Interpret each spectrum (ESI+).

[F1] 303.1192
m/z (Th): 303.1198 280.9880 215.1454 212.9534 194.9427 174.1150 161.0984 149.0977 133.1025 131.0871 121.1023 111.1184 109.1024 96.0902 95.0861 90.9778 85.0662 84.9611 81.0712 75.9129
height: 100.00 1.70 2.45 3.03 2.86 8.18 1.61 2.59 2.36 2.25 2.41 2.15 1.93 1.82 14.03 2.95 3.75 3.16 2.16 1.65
Tentative composition C15H20NaO5+. This scan alone may not settle the call. Eluted at 3.2 min.

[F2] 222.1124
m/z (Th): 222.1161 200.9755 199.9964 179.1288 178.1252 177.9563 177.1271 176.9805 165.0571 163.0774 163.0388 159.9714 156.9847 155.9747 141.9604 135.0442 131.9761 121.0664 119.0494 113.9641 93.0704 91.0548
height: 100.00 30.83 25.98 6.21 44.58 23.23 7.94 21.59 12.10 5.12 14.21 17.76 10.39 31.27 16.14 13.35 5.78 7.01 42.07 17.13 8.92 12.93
Losses from the precursor: C3H9N to 163.0388, C5H7NO3 to 93.0704. By mass alone: 93.0704 C7H9+, 91.0548 C7H7+. Often a marker: 91.0548 (benzyl or tropylium); isomers are possible. Eluted at 3.2 min.

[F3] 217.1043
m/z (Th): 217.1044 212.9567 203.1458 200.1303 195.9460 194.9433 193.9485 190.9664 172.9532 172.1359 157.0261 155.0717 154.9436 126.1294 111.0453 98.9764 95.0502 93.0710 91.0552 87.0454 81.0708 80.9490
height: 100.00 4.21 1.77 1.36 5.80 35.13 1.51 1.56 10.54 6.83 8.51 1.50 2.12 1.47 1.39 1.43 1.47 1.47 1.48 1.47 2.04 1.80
Reads as inorganic or metal-containing ion. This scan alone may not settle the call. Eluted at 3.2 min.

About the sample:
Source given for the study: Homo sapiens
MS platform: Q Exactive
Preparation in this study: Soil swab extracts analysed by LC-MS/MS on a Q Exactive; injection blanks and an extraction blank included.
Time: 12 days since placement
Material: soil beneath corpse left hip
Treatment: corpse decomposition
Health: post rupture
Setting: pine forest
Dataset: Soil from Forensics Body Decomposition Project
